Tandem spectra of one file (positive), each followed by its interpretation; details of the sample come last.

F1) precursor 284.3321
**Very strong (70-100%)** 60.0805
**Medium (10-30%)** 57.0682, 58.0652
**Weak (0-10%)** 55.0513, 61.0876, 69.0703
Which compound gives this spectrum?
Likely cetrimonium, CCCCCCCCCCCCCCCC[N+](C)(C)C or a close isomer (C19H42N, [M]+). Class: Organonitrogen compounds. RT = 2.8 min.
Candidates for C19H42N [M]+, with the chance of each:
  cetrimonium, CCCCCCCCCCCCCCCC[N+](C)(C)C (89%)
  something else (11%)
Fragment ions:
  57.0682 C4H9+
  58.0652 C3H8N+
  60.0805 C3H10N+

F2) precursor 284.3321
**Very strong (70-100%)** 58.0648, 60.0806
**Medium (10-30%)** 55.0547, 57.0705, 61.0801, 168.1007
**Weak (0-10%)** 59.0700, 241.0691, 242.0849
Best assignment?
Likely cetrimonium, CCCCCCCCCCCCCCCC[N+](C)(C)C or a close isomer (C19H42N, [M]+). Class: Organonitrogen compounds. RT = 2.9 min.
Candidates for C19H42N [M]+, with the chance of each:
  cetrimonium, CCCCCCCCCCCCCCCC[N+](C)(C)C (89%)
  something else (11%)
Fragment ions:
  55.0547 C4H7+
  57.0705 C4H9+
  58.0648 C3H8N+
  60.0806 C3H10N+

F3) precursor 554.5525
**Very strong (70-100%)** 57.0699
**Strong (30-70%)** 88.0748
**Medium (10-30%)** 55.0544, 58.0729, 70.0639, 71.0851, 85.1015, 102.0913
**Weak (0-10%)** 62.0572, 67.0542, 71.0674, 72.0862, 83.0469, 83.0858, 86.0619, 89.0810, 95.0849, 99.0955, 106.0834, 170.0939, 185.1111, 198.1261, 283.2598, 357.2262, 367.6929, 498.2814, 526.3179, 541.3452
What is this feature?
Ion formula probably C35H72NO3+. RT = 2.9 min.
Fragment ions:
  55.0544 C4H7+
  57.0699 C4H9+
  71.0851 C5H11+
  85.1015 C6H13+
  95.0849 C7H11+

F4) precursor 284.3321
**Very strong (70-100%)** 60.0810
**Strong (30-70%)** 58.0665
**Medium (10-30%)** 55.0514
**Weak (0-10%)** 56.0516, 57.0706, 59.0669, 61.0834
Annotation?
Likely cetrimonium, CCCCCCCCCCCCCCCC[N+](C)(C)C or a close isomer (C19H42N, [M]+). Class: Organonitrogen compounds. RT = 2.8 min.
Candidates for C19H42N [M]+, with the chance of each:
  cetrimonium, CCCCCCCCCCCCCCCC[N+](C)(C)C (89%)
  something else (11%)
Fragment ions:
  57.0706 C4H9+
  58.0665 C3H8N+
  60.0810 C3H10N+

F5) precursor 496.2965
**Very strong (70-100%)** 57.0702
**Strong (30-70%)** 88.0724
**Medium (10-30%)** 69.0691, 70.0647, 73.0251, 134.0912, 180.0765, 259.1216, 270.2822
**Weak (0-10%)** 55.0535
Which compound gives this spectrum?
Ion formula probably C28H44NNaO3P+. Another ion of the same compound would help confirm this. RT = 2.9 min.
Fragment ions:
  55.0535 C4H7+
  57.0702 C4H9+
  69.0691 C5H9+
  70.0647 C4H8N+

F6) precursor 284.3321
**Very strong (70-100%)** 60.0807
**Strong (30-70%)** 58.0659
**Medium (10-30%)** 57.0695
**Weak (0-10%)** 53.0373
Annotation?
Likely cetrimonium, CCCCCCCCCCCCCCCC[N+](C)(C)C or a close isomer (C19H42N, [M]+). Class: Organonitrogen compounds. RT = 2.8 min.
Candidates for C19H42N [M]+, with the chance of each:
  cetrimonium, CCCCCCCCCCCCCCCC[N+](C)(C)C (89%)
  something else (11%)
Fragment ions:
  57.0695 C4H9+
  58.0659 C3H8N+
  60.0807 C3H10N+

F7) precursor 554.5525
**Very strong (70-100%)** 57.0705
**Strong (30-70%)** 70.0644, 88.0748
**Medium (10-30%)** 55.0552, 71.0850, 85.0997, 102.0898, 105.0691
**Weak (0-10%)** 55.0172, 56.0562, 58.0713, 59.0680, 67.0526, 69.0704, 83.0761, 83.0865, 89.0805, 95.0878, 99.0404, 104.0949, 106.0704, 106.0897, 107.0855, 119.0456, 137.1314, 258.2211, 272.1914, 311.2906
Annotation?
Ion formula probably C35H72NO3+. RT = 3.0 min.
Fragment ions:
  55.0172 C3H3O+
  55.0552 C4H7+
  57.0705 C4H9+
  67.0526 C5H7+
  71.0850 C5H11+
  83.0865 C6H11+
  85.0997 C6H13+
  105.0691 C8H9+
  311.2906 C20H39O2+

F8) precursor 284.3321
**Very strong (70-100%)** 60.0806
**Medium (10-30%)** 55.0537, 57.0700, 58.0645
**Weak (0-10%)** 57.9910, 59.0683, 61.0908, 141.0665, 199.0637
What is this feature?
Likely cetrimonium, CCCCCCCCCCCCCCCC[N+](C)(C)C or a close isomer (C19H42N, [M]+). Class: Organonitrogen compounds. RT = 2.8 min.
Candidates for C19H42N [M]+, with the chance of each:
  cetrimonium, CCCCCCCCCCCCCCCC[N+](C)(C)C (88%)
  something else (12%)
Fragment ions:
  55.0537 C4H7+
  57.0700 C4H9+
  58.0645 C3H8N+
  60.0806 C3H10N+

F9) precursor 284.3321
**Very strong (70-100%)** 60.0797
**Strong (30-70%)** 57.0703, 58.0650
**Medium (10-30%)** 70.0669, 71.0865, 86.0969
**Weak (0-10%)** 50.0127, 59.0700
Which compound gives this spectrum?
Likely cetrimonium, CCCCCCCCCCCCCCCC[N+](C)(C)C or a close isomer (C19H42N, [M]+). Class: Organonitrogen compounds. RT = 2.9 min.
Candidates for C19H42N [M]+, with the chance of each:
  cetrimonium, CCCCCCCCCCCCCCCC[N+](C)(C)C (86%)
  something else (14%)
Fragment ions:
  57.0703 C4H9+
  58.0650 C3H8N+
  60.0797 C3H10N+
  71.0865 C5H11+
  86.0969 C5H12N+

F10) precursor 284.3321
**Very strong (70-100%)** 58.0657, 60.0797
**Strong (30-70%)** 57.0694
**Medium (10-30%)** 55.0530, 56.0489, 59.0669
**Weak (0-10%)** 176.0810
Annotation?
Likely cetrimonium, CCCCCCCCCCCCCCCC[N+](C)(C)C or a close isomer (C19H42N, [M]+). Class: Organonitrogen compounds. RT = 2.8 min.
Candidates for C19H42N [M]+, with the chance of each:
  cetrimonium, CCCCCCCCCCCCCCCC[N+](C)(C)C (88%)
  something else (12%)
Fragment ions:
  55.0530 C4H7+
  57.0694 C4H9+
  58.0657 C3H8N+
  60.0797 C3H10N+

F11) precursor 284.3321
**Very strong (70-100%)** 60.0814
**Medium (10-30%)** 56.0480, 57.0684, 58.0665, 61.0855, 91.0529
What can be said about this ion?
Likely cetrimonium, CCCCCCCCCCCCCCCC[N+](C)(C)C or a close isomer (C19H42N, [M]+). Class: Organonitrogen compounds. RT = 2.8 min.
Candidates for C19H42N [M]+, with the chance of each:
  cetrimonium, CCCCCCCCCCCCCCCC[N+](C)(C)C (88%)
  something else (12%)
Fragment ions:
  57.0684 C4H9+
  58.0665 C3H8N+
  60.0814 C3H10N+

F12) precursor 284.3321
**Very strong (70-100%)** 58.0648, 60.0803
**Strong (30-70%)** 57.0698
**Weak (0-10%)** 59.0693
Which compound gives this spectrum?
Likely cetrimonium, CCCCCCCCCCCCCCCC[N+](C)(C)C or a close isomer (C19H42N, [M]+). RT = 2.8 min.
Candidates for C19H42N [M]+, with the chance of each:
  cetrimonium, CCCCCCCCCCCCCCCC[N+](C)(C)C (89%)
  something else (11%)
Fragment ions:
  57.0698 C4H9+
  58.0648 C3H8N+
  60.0803 C3H10N+

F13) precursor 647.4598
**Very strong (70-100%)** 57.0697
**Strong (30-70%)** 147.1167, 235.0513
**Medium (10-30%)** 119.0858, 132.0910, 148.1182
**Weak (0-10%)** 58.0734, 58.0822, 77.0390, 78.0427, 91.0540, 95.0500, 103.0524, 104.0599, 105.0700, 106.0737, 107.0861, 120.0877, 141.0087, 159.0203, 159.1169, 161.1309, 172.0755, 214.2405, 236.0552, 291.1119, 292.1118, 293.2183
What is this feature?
[M+H]+ of C42H63O3P; best candidate, uncertain: Irgafos 168, CC(C)(C)c1ccc(OP(Oc2ccc(C(C)(C)C)cc2C(C)(C)C)Oc2ccc(C(C)(C)C)cc2C(C)(C)C)c(C(C)(C)C)c1. RT = 3.0 min.
Candidates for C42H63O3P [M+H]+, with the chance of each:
  Irgafos 168, CC(C)(C)c1ccc(OP(Oc2ccc(C(C)(C)C)cc2C(C)(C)C)Oc2ccc(C(C)(C)C)cc2C(C)(C)C)c(C(C)(C)C)c1 (53%)
  something else (47%)
Fragment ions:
  57.0697 C4H9+
  91.0540 C7H7+
  119.0858 C9H11+
  147.1167 C11H15+
  159.0203 C6H8O3P+
  291.1119 C16H20O3P+

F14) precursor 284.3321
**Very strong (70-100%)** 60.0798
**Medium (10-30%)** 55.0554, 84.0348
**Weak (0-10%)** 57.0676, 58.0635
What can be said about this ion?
Tentatively cetrimonium, CCCCCCCCCCCCCCCC[N+](C)(C)C or a related isomer (C19H42N, [M]+). RT = 2.9 min.
Candidates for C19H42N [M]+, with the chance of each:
  cetrimonium, CCCCCCCCCCCCCCCC[N+](C)(C)C (58%)
  something else (42%)
Fragment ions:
  55.0554 C4H7+
  58.0635 C3H8N+
  60.0798 C3H10N+

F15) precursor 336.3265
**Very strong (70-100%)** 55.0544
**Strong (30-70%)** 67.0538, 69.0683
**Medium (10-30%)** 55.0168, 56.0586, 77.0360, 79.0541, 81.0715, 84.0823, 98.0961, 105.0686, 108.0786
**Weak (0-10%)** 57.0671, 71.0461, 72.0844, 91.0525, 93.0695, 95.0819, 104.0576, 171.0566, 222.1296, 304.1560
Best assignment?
Tentatively the lipid FA 22:2 amide (C22H41NO, [M+H]+). RT = 2.8 min.
Fragment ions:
  55.0168 C3H3O+
  55.0544 C4H7+
  67.0538 C5H7+
  69.0683 C5H9+
  79.0541 C6H7+
  91.0525 C7H7+
  93.0695 C7H9+
  98.0961 C6H12N+
  105.0686 C8H9+

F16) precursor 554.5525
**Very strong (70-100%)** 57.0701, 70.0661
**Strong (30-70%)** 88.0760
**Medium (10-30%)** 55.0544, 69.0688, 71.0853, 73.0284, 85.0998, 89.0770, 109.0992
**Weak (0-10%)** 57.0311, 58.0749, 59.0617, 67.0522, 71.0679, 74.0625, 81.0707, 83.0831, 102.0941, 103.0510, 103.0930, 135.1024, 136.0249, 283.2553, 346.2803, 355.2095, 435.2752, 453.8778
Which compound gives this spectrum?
Ion formula probably C35H72NO3+. RT = 3.0 min.
Fragment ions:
  55.0544 C4H7+
  57.0701 C4H9+
  69.0688 C5H9+
  71.0853 C5H11+
  73.0284 C3H5O2+
  81.0707 C6H9+
  85.0998 C6H13+
  109.0992 C8H13+
  135.1024 C6H15O3+

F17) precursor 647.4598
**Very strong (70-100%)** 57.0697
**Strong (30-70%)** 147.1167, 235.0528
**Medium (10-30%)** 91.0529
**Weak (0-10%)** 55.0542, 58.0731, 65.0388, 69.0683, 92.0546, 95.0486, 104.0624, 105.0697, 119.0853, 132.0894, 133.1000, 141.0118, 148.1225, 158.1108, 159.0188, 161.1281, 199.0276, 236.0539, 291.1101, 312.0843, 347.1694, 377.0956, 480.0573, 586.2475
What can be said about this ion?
[M+H]+ of C42H63O3P; best candidate, uncertain: Irgafos 168, CC(C)(C)c1ccc(OP(Oc2ccc(C(C)(C)C)cc2C(C)(C)C)Oc2ccc(C(C)(C)C)cc2C(C)(C)C)c(C(C)(C)C)c1. Class: Benzene and substituted derivatives. RT = 3.0 min.
Candidates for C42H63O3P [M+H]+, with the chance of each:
  Irgafos 168, CC(C)(C)c1ccc(OP(Oc2ccc(C(C)(C)C)cc2C(C)(C)C)Oc2ccc(C(C)(C)C)cc2C(C)(C)C)c(C(C)(C)C)c1 (54%)
  something else (46%)
Fragment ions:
  55.0542 C4H7+
  57.0697 C4H9+
  91.0529 C7H7+
  105.0697 C8H9+
  119.0853 C9H11+
  147.1167 C11H15+
  159.0188 C6H8O3P+

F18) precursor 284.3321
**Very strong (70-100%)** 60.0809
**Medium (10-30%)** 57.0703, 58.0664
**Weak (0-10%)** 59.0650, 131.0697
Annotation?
Likely cetrimonium, CCCCCCCCCCCCCCCC[N+](C)(C)C or a close isomer (C19H42N, [M]+). Class: Organonitrogen compounds. RT = 2.8 min.
Candidates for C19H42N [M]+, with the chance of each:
  cetrimonium, CCCCCCCCCCCCCCCC[N+](C)(C)C (80%)
  something else (20%)
Fragment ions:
  57.0703 C4H9+
  58.0664 C3H8N+
  60.0809 C3H10N+

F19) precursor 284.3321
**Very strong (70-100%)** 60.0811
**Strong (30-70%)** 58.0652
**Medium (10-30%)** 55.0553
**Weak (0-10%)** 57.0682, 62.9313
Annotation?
Likely cetrimonium, CCCCCCCCCCCCCCCC[N+](C)(C)C or a close isomer (C19H42N, [M]+). Class: Organonitrogen compounds. RT = 2.8 min.
Candidates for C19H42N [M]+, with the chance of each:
  cetrimonium, CCCCCCCCCCCCCCCC[N+](C)(C)C (89%)
  something else (11%)
Fragment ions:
  55.0553 C4H7+
  57.0682 C4H9+
  58.0652 C3H8N+
  60.0811 C3H10N+

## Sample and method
Organism: Antarctic bacteria
Instrument: Agilent QTOF
Study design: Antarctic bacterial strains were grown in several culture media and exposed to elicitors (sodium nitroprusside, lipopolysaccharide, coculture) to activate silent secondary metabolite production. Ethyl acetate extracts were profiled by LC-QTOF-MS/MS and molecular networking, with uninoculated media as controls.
Medium: CGA
Data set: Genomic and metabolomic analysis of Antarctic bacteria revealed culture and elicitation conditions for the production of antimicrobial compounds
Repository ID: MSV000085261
